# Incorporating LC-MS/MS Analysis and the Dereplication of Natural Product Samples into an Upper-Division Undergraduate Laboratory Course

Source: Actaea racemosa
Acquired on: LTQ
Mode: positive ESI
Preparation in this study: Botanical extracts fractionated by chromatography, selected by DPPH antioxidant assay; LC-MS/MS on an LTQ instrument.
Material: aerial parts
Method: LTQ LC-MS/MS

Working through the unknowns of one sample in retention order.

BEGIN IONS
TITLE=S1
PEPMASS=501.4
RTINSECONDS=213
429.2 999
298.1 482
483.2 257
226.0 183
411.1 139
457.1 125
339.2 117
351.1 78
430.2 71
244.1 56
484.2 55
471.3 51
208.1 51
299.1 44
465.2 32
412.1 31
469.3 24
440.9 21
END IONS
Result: Tentative composition C31H49O5+. The call may need more than this one scan.

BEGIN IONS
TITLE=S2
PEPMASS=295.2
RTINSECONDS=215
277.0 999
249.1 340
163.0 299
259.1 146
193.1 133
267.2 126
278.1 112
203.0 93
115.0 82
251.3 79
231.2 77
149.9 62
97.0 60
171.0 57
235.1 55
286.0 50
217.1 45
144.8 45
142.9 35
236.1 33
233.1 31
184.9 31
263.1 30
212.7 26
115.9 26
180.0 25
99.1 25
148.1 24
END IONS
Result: Tentative composition C15H23N2O4+. The call may need more than this one scan.

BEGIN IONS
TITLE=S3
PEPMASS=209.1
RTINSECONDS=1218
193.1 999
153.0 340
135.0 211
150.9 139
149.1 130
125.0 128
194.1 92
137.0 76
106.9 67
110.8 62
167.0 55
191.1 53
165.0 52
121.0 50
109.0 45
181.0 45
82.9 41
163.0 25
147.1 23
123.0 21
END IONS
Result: Tentative composition C15H13O+. The call may need more than this one scan.
